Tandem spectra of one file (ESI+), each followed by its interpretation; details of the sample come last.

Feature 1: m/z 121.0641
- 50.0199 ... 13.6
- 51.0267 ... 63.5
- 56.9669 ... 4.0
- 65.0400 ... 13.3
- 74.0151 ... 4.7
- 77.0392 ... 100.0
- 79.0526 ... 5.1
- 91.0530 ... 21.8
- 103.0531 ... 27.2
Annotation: Losses from the precursor: H2O to 103.0531, CH2O to 91.0530. By mass alone: 77.0392 C6H5+. No confident formula. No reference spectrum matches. RT 9.0 min.

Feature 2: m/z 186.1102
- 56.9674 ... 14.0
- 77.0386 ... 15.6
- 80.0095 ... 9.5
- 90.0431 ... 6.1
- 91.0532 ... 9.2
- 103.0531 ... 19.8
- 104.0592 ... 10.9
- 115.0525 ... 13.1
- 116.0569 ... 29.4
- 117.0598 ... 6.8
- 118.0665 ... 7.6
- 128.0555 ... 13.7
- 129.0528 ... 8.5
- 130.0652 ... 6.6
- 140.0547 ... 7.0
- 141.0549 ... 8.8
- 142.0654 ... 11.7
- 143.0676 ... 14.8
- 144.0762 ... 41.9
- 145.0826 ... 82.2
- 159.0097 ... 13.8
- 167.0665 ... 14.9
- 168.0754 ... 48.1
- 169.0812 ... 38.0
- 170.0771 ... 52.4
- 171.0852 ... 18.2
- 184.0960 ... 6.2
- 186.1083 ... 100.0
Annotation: Ion formula C12H13N2+; adduct and structure open. What was isolated is the M+1 isotope of that ion. RT 9.0 min.

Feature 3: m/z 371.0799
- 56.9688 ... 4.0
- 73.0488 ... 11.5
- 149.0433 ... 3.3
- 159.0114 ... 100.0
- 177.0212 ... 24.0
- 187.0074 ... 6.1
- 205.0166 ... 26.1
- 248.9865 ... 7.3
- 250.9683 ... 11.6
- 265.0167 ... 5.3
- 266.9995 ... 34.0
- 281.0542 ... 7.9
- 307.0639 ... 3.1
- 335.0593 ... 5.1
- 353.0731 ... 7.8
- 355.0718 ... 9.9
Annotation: Reads as iron adduct ion (FeC18H21NO4+). Confidence 0.54. RT 9.0 min.

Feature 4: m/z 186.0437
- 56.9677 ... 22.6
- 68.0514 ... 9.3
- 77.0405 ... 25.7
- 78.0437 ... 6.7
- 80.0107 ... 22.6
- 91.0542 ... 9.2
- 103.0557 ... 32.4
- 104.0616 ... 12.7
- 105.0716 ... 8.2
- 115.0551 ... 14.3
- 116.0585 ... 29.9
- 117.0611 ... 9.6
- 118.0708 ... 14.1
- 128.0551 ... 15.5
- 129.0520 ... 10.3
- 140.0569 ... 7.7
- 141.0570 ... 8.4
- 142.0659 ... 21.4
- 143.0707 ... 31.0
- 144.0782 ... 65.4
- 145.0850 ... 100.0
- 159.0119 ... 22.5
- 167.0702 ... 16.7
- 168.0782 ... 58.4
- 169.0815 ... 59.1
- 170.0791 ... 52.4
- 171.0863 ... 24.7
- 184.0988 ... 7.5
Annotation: No confident formula. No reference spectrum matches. RT 9.0 min.

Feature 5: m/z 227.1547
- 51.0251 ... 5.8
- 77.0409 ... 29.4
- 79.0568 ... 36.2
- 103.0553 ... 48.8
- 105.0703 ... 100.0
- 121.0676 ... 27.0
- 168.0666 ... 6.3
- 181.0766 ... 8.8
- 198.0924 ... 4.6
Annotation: Best ion formula, uncertain: C15H19N2+. This spectrum alone may not be enough to confirm it. Confidence 0.82. RT 9.0 min.
Candidates for C15H19N2 [M]+, with the chance of each: 4-(dimethylamino)-1-[(3-methylphenyl)methyl]pyridin-1-ium, Cc1cccc(C[n+]2ccc(N(C)C)cc2)c1: 0.27 | Cc1ccccc1C[n+]1ccc(N(C)C)cc1: 0.24 | none of these: 0.49
Peak formulas, by exact mass: 105.0703: C8H9+ (loss of C7H10N2) | 103.0553: C8H7+ (loss of C7H12N2)

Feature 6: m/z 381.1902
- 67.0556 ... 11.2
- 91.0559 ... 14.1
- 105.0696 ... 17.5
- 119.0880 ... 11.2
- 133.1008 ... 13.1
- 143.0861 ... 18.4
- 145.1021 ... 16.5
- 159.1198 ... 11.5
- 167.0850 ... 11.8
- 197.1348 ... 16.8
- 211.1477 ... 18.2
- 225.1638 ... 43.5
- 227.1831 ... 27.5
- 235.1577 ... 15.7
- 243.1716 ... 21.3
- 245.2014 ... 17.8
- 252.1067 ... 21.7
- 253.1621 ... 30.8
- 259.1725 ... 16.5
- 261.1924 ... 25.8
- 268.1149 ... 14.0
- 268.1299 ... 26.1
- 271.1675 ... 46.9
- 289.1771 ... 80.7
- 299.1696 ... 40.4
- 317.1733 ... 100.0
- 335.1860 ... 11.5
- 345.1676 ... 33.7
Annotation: Best ion formula, uncertain: C20H29O7+. This scan alone may not settle the call. RT 9.0 min.

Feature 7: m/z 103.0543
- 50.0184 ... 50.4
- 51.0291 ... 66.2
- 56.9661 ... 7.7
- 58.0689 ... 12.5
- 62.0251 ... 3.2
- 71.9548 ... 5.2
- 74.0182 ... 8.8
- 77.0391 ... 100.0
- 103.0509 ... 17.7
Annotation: Ion formula C8H7+; adduct and structure open. Another ion of the same compound would help confirm this. Much of the strong signal is not assigned to this ion. RT 9.1 min.

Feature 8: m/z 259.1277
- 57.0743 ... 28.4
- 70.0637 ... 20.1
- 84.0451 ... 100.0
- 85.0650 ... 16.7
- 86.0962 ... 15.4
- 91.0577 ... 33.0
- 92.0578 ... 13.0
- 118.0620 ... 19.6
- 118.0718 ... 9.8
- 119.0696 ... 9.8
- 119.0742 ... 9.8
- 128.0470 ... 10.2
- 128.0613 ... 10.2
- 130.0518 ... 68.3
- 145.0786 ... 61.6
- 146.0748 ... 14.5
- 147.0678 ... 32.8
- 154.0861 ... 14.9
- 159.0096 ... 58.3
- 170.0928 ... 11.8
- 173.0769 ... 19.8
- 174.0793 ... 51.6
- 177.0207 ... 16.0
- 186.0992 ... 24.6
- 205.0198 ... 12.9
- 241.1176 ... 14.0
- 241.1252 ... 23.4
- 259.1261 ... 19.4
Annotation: Best ion formula, uncertain: C14H16N3O2+. What was isolated is the M+1 isotope of that ion. Confidence 0.67. RT 9.1 min.

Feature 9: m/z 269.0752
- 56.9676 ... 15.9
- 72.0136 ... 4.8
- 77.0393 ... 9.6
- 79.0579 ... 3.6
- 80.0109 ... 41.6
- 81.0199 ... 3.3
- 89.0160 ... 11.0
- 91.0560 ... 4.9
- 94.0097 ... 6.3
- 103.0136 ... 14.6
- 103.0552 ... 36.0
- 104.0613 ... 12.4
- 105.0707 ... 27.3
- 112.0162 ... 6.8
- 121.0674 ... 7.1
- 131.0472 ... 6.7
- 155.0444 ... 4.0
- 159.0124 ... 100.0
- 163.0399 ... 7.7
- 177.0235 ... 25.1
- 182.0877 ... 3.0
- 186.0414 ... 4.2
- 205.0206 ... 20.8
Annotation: By mass alone: 105.0707 C8H9+, 103.0552 C8H7+, 77.0393 C6H5+. No confident formula. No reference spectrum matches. RT 9.1 min.

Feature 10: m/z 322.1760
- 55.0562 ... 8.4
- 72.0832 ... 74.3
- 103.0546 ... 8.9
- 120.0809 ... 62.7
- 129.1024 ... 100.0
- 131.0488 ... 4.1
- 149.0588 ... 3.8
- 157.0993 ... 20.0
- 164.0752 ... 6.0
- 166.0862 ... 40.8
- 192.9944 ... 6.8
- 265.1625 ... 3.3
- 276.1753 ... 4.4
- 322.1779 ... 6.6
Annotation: Ion C16H24N3O4+, likely [M+H]+ of C16H23N3O4; structure open. This scan alone may not settle the call. Confidence 0.89. RT 9.1 min.
Candidates for C16H23N3O4 [M+H]+, with the chance of each: Phe-Gly-Val, CC(C)C(NC(=O)CNC(=O)C(N)Cc1ccccc1)C(=O)O: 0.45 | none of these: 0.55
Peak formulas, by exact mass: 322.1779: C16H24N3O4+ precursor | 166.0862: C9H12NO2+ (loss of C7H12N2O2) | 131.0488: C9H7O+ (loss of C7H17N3O3) | 129.1024: C6H13N2O+ (loss of C10H11NO3) | 120.0809: C8H10N+ | 103.0546: C8H7+

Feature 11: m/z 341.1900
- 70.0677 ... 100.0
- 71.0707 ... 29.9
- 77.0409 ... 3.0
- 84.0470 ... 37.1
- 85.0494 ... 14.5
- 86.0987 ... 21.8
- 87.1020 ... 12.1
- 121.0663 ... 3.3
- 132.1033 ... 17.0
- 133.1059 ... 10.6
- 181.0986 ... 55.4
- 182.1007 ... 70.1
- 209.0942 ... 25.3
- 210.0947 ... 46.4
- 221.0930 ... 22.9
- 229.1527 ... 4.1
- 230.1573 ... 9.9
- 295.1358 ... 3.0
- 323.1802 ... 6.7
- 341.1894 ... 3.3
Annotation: Ion formula C16H26N3O5+; adduct and structure open. What was isolated is the M+1 isotope of that ion. RT 9.1 min.

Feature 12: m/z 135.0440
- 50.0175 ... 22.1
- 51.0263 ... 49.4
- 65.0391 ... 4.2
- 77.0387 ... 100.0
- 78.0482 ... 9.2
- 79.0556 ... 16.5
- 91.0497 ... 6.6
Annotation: Ion C8H7O2+, likely [M+H]+ of C8H6O2; structure open. Confidence 0.80. RT 9.1 min.
Peak formulas, by exact mass: 79.0556: C6H7+ (loss of C2O2) | 77.0387: C6H5+ (loss of C2H2O2) | 65.0391: C5H5+ (loss of C3H2O2)

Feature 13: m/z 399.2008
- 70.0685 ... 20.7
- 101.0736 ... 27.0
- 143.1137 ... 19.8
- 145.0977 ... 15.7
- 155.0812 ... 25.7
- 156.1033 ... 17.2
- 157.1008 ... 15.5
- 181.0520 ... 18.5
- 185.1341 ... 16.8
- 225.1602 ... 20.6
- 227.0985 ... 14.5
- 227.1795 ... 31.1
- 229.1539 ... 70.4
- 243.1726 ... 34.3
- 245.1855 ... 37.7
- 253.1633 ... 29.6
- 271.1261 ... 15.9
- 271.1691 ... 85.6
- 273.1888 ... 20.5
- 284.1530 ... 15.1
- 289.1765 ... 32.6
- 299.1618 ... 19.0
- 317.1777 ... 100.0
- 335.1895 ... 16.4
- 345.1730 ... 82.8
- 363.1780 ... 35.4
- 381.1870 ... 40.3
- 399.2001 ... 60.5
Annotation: By mass alone: 156.1033 C8H14NO2+. No confident formula. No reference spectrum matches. RT 9.1 min.

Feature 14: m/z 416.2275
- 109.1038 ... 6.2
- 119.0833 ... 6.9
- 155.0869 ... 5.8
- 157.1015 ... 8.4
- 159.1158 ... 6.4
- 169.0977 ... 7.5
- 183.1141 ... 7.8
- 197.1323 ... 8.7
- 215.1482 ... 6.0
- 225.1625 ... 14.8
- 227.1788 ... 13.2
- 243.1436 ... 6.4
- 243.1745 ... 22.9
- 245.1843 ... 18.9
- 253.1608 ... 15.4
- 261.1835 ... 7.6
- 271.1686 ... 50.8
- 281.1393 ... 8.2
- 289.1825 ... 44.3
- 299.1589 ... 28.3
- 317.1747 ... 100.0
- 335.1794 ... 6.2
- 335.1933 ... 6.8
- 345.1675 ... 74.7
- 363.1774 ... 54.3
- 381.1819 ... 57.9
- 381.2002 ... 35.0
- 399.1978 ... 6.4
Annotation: Best ion formula, uncertain: C20H34NO8+. Confidence 0.80. RT 9.1 min.
Peak formulas, by exact mass: 317.1747: C19H25O4+ (loss of CH9NO4) | 289.1825: C18H25O3+ (loss of C2H9NO5) | 281.1393: C15H21O5+ (loss of C5H13NO3) | 271.1686: C18H23O2+ (loss of C2H11NO6) | 253.1608: C18H21O+ (loss of C2H13NO7) | 243.1745: C17H23O+ (loss of C3H11NO7) | 227.1788: C17H23+ (loss of C3H11NO8) | 197.1323: C15H17+ | 157.1015: C12H13+ | 155.0869: C12H11+

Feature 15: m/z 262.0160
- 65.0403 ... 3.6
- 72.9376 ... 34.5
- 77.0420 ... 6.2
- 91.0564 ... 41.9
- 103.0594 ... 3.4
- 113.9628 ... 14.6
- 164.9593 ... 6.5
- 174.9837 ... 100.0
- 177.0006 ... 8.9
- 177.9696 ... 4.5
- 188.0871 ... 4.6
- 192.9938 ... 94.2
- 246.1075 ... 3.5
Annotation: Reads as metal adduct ion. Confidence 0.57. RT 9.1 min.

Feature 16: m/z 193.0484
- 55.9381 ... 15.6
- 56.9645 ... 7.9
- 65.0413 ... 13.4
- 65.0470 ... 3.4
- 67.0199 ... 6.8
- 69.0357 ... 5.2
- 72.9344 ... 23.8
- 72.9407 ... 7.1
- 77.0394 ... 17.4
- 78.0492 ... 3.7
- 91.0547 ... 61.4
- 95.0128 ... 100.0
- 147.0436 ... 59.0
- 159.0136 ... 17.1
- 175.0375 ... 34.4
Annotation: Best ion formula, uncertain: C10H9O4+. This spectrum alone may not be enough to confirm it. Confidence 0.77. RT 9.1 min.
Candidates for C10H8O4 [M+H]+, with the chance of each: furan-2-yl-[5-(hydroxymethyl)furan-2-yl]methanone, O=C(c1ccco1)c1ccc(CO)o1: 0.15 | Furoin, O=C(c1ccco1)C(O)c1ccco1: 0.05 | none of these: 0.80
Peak formulas, by exact mass: 147.0436: C9H7O2+ (loss of CH2O2) | 95.0128: C5H3O2+ (loss of C5H6O2) | 91.0547: C7H7+ (loss of C3H2O4) | 77.0394: C6H5+ (loss of C4H4O4)

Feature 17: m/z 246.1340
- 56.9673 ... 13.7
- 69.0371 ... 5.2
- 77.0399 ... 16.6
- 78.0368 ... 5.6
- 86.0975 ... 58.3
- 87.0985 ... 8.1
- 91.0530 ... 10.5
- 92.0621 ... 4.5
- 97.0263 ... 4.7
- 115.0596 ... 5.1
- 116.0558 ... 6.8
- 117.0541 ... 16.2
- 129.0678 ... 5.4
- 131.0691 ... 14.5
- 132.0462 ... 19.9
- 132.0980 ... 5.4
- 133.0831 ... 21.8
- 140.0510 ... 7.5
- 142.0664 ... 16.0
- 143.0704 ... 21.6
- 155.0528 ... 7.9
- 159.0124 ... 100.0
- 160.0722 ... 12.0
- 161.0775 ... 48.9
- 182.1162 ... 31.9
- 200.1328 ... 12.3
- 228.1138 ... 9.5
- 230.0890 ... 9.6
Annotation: Best ion formula, uncertain: C11H20NO5+. RT 9.1 min.

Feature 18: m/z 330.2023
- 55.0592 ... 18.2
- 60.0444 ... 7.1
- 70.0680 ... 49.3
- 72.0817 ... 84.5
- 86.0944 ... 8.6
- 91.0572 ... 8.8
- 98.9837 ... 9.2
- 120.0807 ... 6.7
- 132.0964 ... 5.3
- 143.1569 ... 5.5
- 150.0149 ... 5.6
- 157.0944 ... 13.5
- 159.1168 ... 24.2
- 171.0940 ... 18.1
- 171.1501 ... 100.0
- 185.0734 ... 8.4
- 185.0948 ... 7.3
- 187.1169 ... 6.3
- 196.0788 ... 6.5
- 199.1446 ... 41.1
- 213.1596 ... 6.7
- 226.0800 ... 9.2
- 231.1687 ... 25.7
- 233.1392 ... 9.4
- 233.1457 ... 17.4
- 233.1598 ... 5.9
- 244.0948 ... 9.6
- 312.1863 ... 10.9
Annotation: Best ion formula, uncertain: C15H28N3O5+. This scan alone may not settle the call. Confidence 0.78. RT 9.1 min.
Peak formulas, by exact mass: 244.0948: C9H14N3O5+ (loss of C6H14) | 233.1392: C11H21O5+ (loss of C4H7N3) | 213.1596: C11H21N2O2+ (loss of C4H7NO3) | 199.1446: C10H19N2O2+ (loss of C5H9NO3) | 171.1501: C9H19N2O+ (loss of C6H9NO4) | 159.1168: C12H15+ (loss of C3H13N3O5) | 120.0807: C8H10N+ | 72.0817: C4H10N+ | 60.0444: C2H6NO+

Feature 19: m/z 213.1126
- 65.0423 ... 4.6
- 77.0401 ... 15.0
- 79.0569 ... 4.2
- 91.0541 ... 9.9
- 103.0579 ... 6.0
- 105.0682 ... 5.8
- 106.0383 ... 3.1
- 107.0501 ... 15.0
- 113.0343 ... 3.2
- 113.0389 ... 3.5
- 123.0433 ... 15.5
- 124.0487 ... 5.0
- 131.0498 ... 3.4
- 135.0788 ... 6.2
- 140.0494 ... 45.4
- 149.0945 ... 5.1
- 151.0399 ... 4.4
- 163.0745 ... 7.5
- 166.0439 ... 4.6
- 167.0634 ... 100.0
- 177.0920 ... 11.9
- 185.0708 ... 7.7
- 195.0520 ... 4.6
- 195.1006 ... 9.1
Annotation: Ion formula C11H17O4+; adduct and structure open. This scan alone may not settle the call. Much of the strong signal is not assigned to this ion. RT 9.1 min.

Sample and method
Source given for the study: vinegar
Mass spectrometer: Agilent 5977B,  TripleTOF5600
Material: commercial vinegar
Study: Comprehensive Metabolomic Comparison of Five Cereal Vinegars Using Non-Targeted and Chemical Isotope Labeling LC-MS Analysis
Keywords: GC-MS, LC-MS
Accession: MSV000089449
